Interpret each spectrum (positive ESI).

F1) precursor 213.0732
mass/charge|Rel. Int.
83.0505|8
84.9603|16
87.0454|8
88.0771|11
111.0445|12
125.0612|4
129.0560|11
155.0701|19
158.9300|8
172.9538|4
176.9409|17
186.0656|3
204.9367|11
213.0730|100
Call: Ion C8H14NaO5+, likely [M+Na]+ of C8H14O5; structure open. It comes off at 74 s.

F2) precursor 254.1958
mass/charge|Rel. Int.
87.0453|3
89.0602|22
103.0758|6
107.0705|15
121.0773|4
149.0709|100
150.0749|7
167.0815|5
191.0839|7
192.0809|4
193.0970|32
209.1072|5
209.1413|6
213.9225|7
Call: Ion formula probably C11H28NO5+. A better scan would help confirm this. Some main peaks are unassigned, so the spectrum may be mixed. It comes off at 74 s.

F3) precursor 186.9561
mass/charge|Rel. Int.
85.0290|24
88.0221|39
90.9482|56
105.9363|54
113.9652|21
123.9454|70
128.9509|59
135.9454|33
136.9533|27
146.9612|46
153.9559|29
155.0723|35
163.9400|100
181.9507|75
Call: Reads as inorganic or metal-containing ion. It comes off at 75 s.

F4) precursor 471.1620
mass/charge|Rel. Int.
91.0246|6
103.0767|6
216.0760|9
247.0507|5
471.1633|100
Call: Tentatively 1,4,7,14,17,20-hexaoxacyclohexacosane-8,13,21,26-tetrone, O=C1CCCCC(=O)OCCOCCOC(=O)CCCCC(=O)OCCOCCO1 (C20H32O10, [M+K]+). Likely class: Carboxylic acids and derivatives. This ion alone may not settle the call. It comes off at 75 s.
Peaks:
471.1633: precursor
247.0507: C15H12KO+
103.0767: C5H11O2+

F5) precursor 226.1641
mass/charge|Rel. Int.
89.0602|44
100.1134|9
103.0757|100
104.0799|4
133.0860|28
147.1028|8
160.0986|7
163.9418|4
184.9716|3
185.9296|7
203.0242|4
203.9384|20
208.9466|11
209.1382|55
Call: [M+NH4]+ of C9H20O5, probably COCCOCCOCCOCCO. Likely class: Organooxygen compounds. It comes off at 75 s.
Peaks:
209.1382: C9H21O5+
160.0986: C7H14NO3+
147.1028: C7H15O3+ from *CCOCCOCCOC
103.0757: C5H11O2+ from *CCOCCOC
89.0602: C4H9O2+
Candidates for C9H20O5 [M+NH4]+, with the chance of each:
COCCOCCOCCOCCO, p=81%
none of these, p=19%

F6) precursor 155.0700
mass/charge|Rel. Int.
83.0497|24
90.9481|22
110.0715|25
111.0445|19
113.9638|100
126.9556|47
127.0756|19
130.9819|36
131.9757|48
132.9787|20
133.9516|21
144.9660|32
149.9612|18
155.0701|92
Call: The ion is C8H11O3+. Possibly formed in the source. Some main peaks are unassigned, so the spectrum may be mixed. It comes off at 75 s.

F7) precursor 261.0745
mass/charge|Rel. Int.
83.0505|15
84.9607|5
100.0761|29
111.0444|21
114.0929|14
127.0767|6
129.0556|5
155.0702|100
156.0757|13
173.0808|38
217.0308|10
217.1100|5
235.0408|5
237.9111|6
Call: Low-mass fragments fit 114.0929 C6H12NO+, 83.0505 C5H7O+. No formula scored well. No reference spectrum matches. It comes off at 76 s.

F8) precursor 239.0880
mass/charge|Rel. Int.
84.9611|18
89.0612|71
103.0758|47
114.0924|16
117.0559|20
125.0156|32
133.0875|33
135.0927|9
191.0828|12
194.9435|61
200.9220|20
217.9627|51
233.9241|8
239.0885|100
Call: The ion is C10H16NaO5+. This ion alone may not settle the call. It comes off at 76 s.

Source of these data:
Sample origin: Homo sapiens
Mass spectrometer: Q Exactive
Study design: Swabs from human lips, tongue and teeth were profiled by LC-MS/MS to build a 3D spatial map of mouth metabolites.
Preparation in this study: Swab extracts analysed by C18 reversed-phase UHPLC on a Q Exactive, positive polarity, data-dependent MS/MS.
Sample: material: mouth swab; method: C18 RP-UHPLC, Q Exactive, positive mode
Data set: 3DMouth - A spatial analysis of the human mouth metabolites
Keywords: Human, Swab, Mouth, Teeth
Repository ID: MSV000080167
